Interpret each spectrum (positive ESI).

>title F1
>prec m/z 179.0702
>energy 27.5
• 65.039 | 3
• 67.055 | 2
• 81.071 | 2
• 91.055 | 32 C7H7+
• 95.050 | 2
• 95.086 | 3
• 105.070 | 2
• 119.049 | 100 C8H7O+
• 120.053 | 2
• 123.044 | 5 C7H7O2+
• 133.029 | 2
• 147.044 | 95 C9H7O2+
• 148.047 | 3
• 179.070 | 56 precursor
[M+H]+ of C10H10O3; best candidate, uncertain: Methyl 4-hydroxycinnamate, COC(=O)C=Cc1ccc(O)cc1.
Candidates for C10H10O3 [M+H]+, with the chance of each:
  Methyl 4-hydroxycinnamate, COC(=O)C=Cc1ccc(O)cc1, p=0.68
  other, p=0.32

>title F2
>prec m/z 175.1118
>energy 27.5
• 56.966 | 10
• 57.034 | 93 C3H5O+
• 67.055 | 4
• 79.055 | 4
• 81.071 | 4 C6H9+
• 91.055 | 18 C7H7+
• 98.985 | 100
• 105.070 | 11 C8H9+
• 116.995 | 5
• 117.070 | 6 C9H9+
• 119.086 | 58 C9H11+
• 129.070 | 5 C10H9+
• 133.065 | 4 C9H9O+
• 133.101 | 9 C10H13+
• 147.081 | 6 C10H11O+
• 147.117 | 5 C11H15+
• 157.101 | 4 C12H13+
• 175.112 | 36 precursor
Ion formula C12H15O+; adduct and structure open.

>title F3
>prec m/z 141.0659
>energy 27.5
• 53.039 | 4 C4H5+
• 55.055 | 85 C4H7+
• 56.050 | 9 C3H6N+
• 56.966 | 4
• 57.034 | 5 C3H5O+
• 67.055 | 3
• 69.009 | 12 C2HN2O+
• 69.993 | 91 C2NO2+
• 70.066 | 5 C4H8N+
• 71.050 | 3
• 73.066 | 9 C4H9O+
• 87.020 | 100 C2H3N2O2+
• 98.061 | 32 C5H8NO+
• 99.019 | 5 C3H3N2O2+
• 99.045 | 5 C5H7O2+
• 113.024 | 6
• 134.996 | 4
• 141.066 | 53 precursor
Tentative composition C6H9N2O2+.

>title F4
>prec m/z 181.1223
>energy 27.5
• 55.055 | 26 C4H7+
• 56.966 | 53
• 67.055 | 29 C5H7+
• 79.055 | 54 C6H7+
• 81.071 | 31 C6H9+
• 91.055 | 20 C7H7+
• 93.070 | 70 C7H9+
• 95.086 | 61 C7H11+
• 98.976 | 67
• 105.070 | 19 C8H9+
• 107.086 | 37 C8H11+
• 116.986 | 93
• 121.101 | 24 C9H13+
• 134.997 | 100
• 135.117 | 47 C10H15+
• 145.101 | 27 C11H13+
• 153.007 | 21
• 163.112 | 51 C11H15O+
Likely formula C11H16O2 ([M+H]+, ion C11H17O2+).
Candidates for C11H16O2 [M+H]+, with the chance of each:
  Dihydroactinidiolide, CC1(C)CCCC2(C)OC(=O)C=C12, p=0.09
  4-(4-methylpent-3-enyl)-2,3-dihydropyran-6-one, CC(C)=CCCC1=CC(=O)OCC1, p=0.07
  3-hexyl-5-methylidenefuran-2-one, C=C1C=C(CCCCCC)C(=O)O1, p=0.05
  other, p=0.79

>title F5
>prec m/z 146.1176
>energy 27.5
• 55.055 | 2
• 60.056 | 3
• 60.082 | 4 C3H10N+ protonated trimethylamine
• 64.928 | 8
• 65.039 | 3
• 86.061 | 2
• 87.045 | 100 C4H7O2+ from *CCOC(C)=O
• 91.055 | 20
• 105.045 | 4
• 105.070 | 4
• 110.071 | 4
• 111.079 | 7
• 118.065 | 4
• 119.049 | 14
• 119.086 | 5
• 120.056 | 4
• 123.965 | 18
• 146.118 | 2 precursor
Likely Acetylcholine, CC(=O)OCC[N+](C)(C)C (C7H16NO2, [M]+).
Candidates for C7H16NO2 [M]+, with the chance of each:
  Acetylcholine, CC(=O)OCC[N+](C)(C)C, p=0.71
  other, p=0.29

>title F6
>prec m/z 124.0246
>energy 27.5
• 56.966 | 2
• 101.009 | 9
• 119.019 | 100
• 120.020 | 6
Probably not a sample metabolite as such: magnesium adduct ion, MgC4H6NO2+.

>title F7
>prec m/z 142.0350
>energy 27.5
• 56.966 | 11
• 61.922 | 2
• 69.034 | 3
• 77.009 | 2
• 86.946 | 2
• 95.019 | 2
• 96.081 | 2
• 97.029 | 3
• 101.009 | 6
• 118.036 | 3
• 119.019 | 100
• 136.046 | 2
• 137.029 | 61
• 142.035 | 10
Probably not a sample metabolite as such: magnesium adduct ion, MgC4H8NO3+.

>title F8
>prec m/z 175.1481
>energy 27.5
• 55.055 | 6 C4H7+
• 67.055 | 21 C5H7+
• 79.055 | 29 C6H7+
• 81.071 | 46 C6H9+
• 91.055 | 48 C7H7+
• 93.070 | 48 C7H9+
• 95.050 | 4
• 95.086 | 34 C7H11+
• 98.985 | 63
• 105.070 | 37 C8H9+
• 107.086 | 15 C8H11+
• 109.102 | 4 C8H13+
• 119.086 | 39 C9H11+
• 121.102 | 7 C9H13+
• 131.086 | 6 C10H11+
• 133.101 | 41 C10H13+
• 147.117 | 20 C11H15+
• 175.148 | 100 precursor
Ion formula C13H19+; adduct and structure open.
Candidates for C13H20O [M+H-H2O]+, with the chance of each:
  Ionone, CC(=O)C=CC1C(C)=CCCC1(C)C, p=0.10
  2,4,7-Tridecatrienal, CCCCCC=CCC=CC=CC=O, p=0.06
  CCC=CC=CC=CC=CC(O)CC (in silico), p=0.04
  6-prop-1-en-2-yl-2,3,4,4a,5,6,7,8-octahydronaphthalen-2-ol, C=C(C)C1CCC2=CC(O)CCC2C1, p=0.04
  C=CC=CCC(O)C=CC=CCCC (in silico), p=0.03
  other, p=0.73

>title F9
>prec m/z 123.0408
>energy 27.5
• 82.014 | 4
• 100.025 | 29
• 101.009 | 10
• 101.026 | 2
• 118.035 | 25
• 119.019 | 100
Probably not a sample metabolite as such: magnesium adduct ion, MgC4H7N2O+.

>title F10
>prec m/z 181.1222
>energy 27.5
• 69.071 | 6 C5H9+
• 79.055 | 10 C6H7+
• 81.071 | 10 C6H9+
• 91.055 | 5 C7H7+
• 93.070 | 30 C7H9+
• 95.086 | 22 C7H11+
• 98.976 | 12
• 107.086 | 45 C8H11+
• 116.986 | 15
• 121.065 | 8 C8H9O+
• 121.101 | 26 C9H13+
• 125.060 | 6 C7H9O2+
• 134.997 | 12
• 135.117 | 53 C10H15+
• 139.075 | 9 C8H11O2+
• 145.101 | 15 C11H13+
• 163.112 | 37 C11H15O+
• 181.122 | 100 precursor
Likely Dihydroactinidiolide, CC1(C)CCCC2(C)OC(=O)C=C12 (C11H16O2, [M+H]+). Likely class: Benzofurans.
Candidates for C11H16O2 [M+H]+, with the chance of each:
  Dihydroactinidiolide, CC1(C)CCCC2(C)OC(=O)C=C12, p=0.81
  other, p=0.19

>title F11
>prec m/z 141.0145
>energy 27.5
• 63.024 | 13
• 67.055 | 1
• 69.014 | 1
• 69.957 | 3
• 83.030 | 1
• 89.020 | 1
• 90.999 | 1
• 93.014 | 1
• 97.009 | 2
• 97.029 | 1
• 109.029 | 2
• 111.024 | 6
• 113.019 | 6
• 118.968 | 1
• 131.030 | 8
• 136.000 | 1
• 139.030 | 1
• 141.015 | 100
Losses from the precursor: CO to 113.019.

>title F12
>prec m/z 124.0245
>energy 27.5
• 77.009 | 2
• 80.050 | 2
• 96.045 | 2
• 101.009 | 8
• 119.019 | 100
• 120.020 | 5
Probably not a sample metabolite as such: magnesium adduct ion, MgC4H6NO2+.

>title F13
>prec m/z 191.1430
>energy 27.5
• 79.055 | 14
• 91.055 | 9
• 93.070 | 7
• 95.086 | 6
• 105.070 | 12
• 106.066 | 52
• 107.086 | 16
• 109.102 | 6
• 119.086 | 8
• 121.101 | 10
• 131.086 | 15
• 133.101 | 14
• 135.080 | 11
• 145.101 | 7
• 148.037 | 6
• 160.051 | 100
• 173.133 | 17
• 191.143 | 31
Ion formula C13H19O+; adduct and structure open. Some main peaks are unassigned, so the spectrum may be mixed.

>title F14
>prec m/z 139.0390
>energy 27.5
• 53.039 | 5 C4H5+
• 55.019 | 8 C3H3O+
• 55.055 | 6 C4H7+
• 56.966 | 6
• 65.039 | 28 C5H5+
• 67.019 | 8 C4H3O+
• 67.055 | 8 C5H7+
• 68.998 | 17 C3HO2+
• 69.034 | 5 C4H5O+
• 70.040 | 4
• 83.050 | 10 C5H7O+
• 93.034 | 15 C6H5O+
• 97.029 | 4 C5H5O2+
• 98.976 | 11
• 111.044 | 42 C6H7O2+
• 116.986 | 14
• 134.997 | 10
• 139.039 | 100 precursor
Likely formula C7H6O3 ([M+H]+, ion C7H7O3+).
Candidates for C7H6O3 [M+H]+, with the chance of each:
  3,6-dihydroxycyclohepta-2,4,6-trien-1-one, O=c1cc(O)ccc(O)c1, p=0.13
  6-methyl-4-oxopyran-2-carbaldehyde, Cc1cc(=O)cc(C=O)o1, p=0.10
  2-ethenyl-3-hydroxypyran-4-one, C=Cc1occc(=O)c1O, p=0.06
  3-ethenyl-4-hydroxypyran-2-one, C=Cc1c(O)ccoc1=O, p=0.04
  other, p=0.67

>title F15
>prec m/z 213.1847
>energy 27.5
• 55.055 | 16 C4H7+
• 67.055 | 44 C5H7+
• 69.071 | 25 C5H9+
• 71.050 | 37 C4H7O+
• 79.055 | 14 C6H7+
• 81.071 | 52 C6H9+
• 93.070 | 19 C7H9+
• 95.086 | 27 C7H11+
• 107.086 | 26 C8H11+
• 109.101 | 100 C8H13+
• 121.101 | 31
• 123.117 | 11 C9H15+
• 130.023 | 16
• 135.117 | 11 C10H15+
• 142.078 | 10
• 157.101 | 10
• 177.164 | 23 C13H21+
• 195.174 | 22 C13H23O+
Likely formula C13H24O2 ([M+H]+, ion C13H25O2+).

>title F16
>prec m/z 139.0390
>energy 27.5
• 55.019 | 8 C3H3O+
• 55.055 | 6 C4H7+
• 56.966 | 18
• 65.039 | 40 C5H5+
• 67.019 | 5 C4H3O+
• 67.055 | 5 C5H7+
• 68.998 | 12 C3HO2+
• 69.034 | 10 C4H5O+
• 83.050 | 13 C5H7O+
• 93.034 | 18 C6H5O+
• 97.029 | 6 C5H5O2+
• 98.072 | 5
• 98.976 | 27
• 98.985 | 5
• 111.044 | 76 C6H7O2+
• 116.986 | 31
• 134.997 | 38
• 139.039 | 100 precursor
Likely formula C7H6O3 ([M+H]+, ion C7H7O3+).
Candidates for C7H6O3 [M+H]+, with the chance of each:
  3,6-dihydroxycyclohepta-2,4,6-trien-1-one, O=c1cc(O)ccc(O)c1, p=0.06
  2-ethenyl-3-hydroxypyran-4-one, C=Cc1occc(=O)c1O, p=0.05
  Cc1occc(=O)c1C=O (in silico), p=0.04
  other, p=0.85

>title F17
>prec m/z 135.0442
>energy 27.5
• 53.040 | 7 C4H5+
• 63.024 | 6 C5H3+
• 79.055 | 31 C6H7+
• 87.056 | 3
• 89.039 | 100 C7H5+
• 90.042 | 3
• 91.055 | 11 C7H7+
• 93.070 | 4
• 95.050 | 16
• 96.069 | 3
• 105.045 | 2
• 105.070 | 3
• 107.050 | 33 C7H7O+
• 107.086 | 7
• 109.011 | 2
• 115.055 | 2
• 117.034 | 28 C8H5O+
• 135.044 | 65 precursor
Likely formula C8H6O2 ([M+H]+, ion C8H7O2+).
Candidates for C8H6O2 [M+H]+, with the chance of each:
  Phthalide, O=C1OCc2ccccc21, p=0.05
  cycloocta-2,5,7-triene-1,4-dione, O=c1ccccc(=O)cc1, p=0.05
  4H-1-benzofuran-2-one, O=C1C=C2CC=CC=C2O1, p=0.04
  Phthalaldehyde, O=Cc1ccccc1C=O, p=0.03
  other, p=0.83

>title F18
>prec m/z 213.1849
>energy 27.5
• 55.055 | 50 C4H7+
• 67.055 | 51 C5H7+
• 69.071 | 39 C5H9+
• 71.050 | 48 C4H7O+
• 79.055 | 20 C6H7+
• 81.071 | 65 C6H9+
• 83.086 | 33 C6H11+
• 93.070 | 27 C7H9+
• 95.086 | 49 C7H11+
• 100.113 | 50
• 107.086 | 38 C8H11+
• 109.102 | 100 C8H13+
• 121.101 | 46
• 141.115 | 31
• 177.164 | 25 C13H21+
• 182.154 | 28
• 195.174 | 22 C13H23O+
• 199.180 | 20
Likely formula C13H24O2 ([M+H]+, ion C13H25O2+).

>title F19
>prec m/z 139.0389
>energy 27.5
• 56.050 | 13
• 56.966 | 21
• 65.039 | 42 C5H5+
• 67.055 | 11 C5H7+
• 68.998 | 9 C3HO2+
• 69.034 | 11 C4H5O+
• 83.050 | 9 C5H7O+
• 93.034 | 14 C6H5O+
• 95.050 | 11 C6H7O+
• 95.061 | 7
• 98.072 | 11
• 98.976 | 21
• 111.044 | 61 C6H7O2+
• 116.986 | 34
• 121.029 | 100 C7H5O2+
• 123.055 | 8
• 134.997 | 49
• 139.039 | 65 precursor
Likely formula C7H6O3 ([M+H]+, ion C7H7O3+).

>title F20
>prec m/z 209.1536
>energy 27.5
• 69.071 | 26 C5H9+
• 71.050 | 95 C4H7O+
• 91.055 | 25 C7H7+
• 93.070 | 33 C7H9+
• 95.086 | 39 C7H11+
• 105.070 | 32 C8H9+
• 107.086 | 67 C8H11+
• 109.065 | 46 C7H9O+
• 109.102 | 34 C8H13+
• 121.102 | 89 C9H13+
• 133.101 | 41 C10H13+
• 135.081 | 23 C9H11O+
• 139.112 | 84 C9H15O+
• 149.132 | 32 C11H17+
• 151.112 | 65 C10H15O+
• 173.132 | 31 C13H17+
• 191.143 | 90 C13H19O+
• 209.154 | 100 precursor
Likely formula C13H20O2 ([M+H]+, ion C13H21O2+).

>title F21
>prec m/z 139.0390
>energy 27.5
• 53.039 | 4 C4H5+
• 55.019 | 10 C3H3O+
• 55.055 | 5 C4H7+
• 56.966 | 4
• 65.039 | 25 C5H5+
• 67.019 | 7 C4H3O+
• 67.055 | 7 C5H7+
• 68.998 | 18 C3HO2+
• 69.034 | 5 C4H5O+
• 71.014 | 3 C3H3O2+
• 83.050 | 10 C5H7O+
• 93.034 | 13 C6H5O+
• 95.050 | 3 C6H7O+
• 98.976 | 5
• 111.044 | 41 C6H7O2+
• 116.986 | 6
• 134.997 | 5
• 139.039 | 100 precursor
Likely formula C7H6O3 ([M+H]+, ion C7H7O3+).
Candidates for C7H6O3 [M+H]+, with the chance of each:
  3,6-dihydroxycyclohepta-2,4,6-trien-1-one, O=c1cc(O)ccc(O)c1, p=0.13
  6-methyl-4-oxopyran-2-carbaldehyde, Cc1cc(=O)cc(C=O)o1, p=0.10
  2-ethenyl-3-hydroxypyran-4-one, C=Cc1occc(=O)c1O, p=0.06
  3-ethenyl-4-hydroxypyran-2-one, C=Cc1c(O)ccoc1=O, p=0.04
  other, p=0.67

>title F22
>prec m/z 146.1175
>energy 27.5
• 60.056 | 2
• 60.082 | 6 C3H10N+ protonated trimethylamine
• 64.928 | 12
• 87.045 | 100 C4H7O2+ from *CCOC(C)=O
• 88.048 | 3
• 91.055 | 21
• 105.045 | 4
• 105.070 | 2
• 111.079 | 5
• 118.065 | 5
• 119.049 | 13
• 119.061 | 4
• 119.086 | 4
• 120.056 | 3
• 123.965 | 15
• 146.118 | 3 precursor
Likely Acetylcholine, CC(=O)OCC[N+](C)(C)C (C7H16NO2, [M]+). Likely class: Organonitrogen compounds.
Candidates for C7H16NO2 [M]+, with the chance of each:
  Acetylcholine, CC(=O)OCC[N+](C)(C)C, p=0.71
  other, p=0.29

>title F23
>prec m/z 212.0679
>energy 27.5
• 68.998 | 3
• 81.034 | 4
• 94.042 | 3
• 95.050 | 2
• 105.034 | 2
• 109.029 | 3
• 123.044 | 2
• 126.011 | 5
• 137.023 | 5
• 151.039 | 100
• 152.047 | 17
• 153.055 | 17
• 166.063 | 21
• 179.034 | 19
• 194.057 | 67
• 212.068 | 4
Losses from the precursor: H2O to 194.057, CH2O2 to 166.063, C2H4O2 to 152.047. By mass alone: 153.055 C8H9O3+.

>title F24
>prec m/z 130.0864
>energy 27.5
• 56.050 | 3
• 84.081 | 100 C5H10N+
• 85.085 | 3
• 130.086 | 8 precursor
Likely formula C6H11NO2 ([M+H]+, ion C6H12NO2+).
Candidates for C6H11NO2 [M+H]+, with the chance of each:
  Pipecolic acid, O=C(O)C1CCCCN1, p=0.12
  2-(aziridin-1-yl)butanoic acid, CCC(C(=O)O)N1CC1, p=0.04
  other, p=0.84

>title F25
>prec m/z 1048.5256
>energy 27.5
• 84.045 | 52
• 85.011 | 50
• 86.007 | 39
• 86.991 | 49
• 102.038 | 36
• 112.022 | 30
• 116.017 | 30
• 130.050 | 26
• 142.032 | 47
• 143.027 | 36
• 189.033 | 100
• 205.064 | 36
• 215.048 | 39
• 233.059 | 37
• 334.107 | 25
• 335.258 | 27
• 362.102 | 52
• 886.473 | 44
Losses from the precursor: C6H10O5 to 886.473. By mass alone: 130.050 C5H8NO3+, 84.045 C4H6NO+. Possible markers: 84.045 (glutamate or glutamine fragment).

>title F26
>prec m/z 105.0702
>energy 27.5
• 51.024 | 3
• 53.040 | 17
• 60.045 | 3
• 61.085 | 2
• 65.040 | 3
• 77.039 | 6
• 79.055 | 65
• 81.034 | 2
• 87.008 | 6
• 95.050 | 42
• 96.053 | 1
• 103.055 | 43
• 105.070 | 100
By mass alone: 103.055 C8H7+.

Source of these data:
Study organism: Artocarpus heterophyllus
Acquired on: Q Exactive
Dataset: Reference metabolome of Artocarpus heterophyllus, several tissues, redundant spectra removed
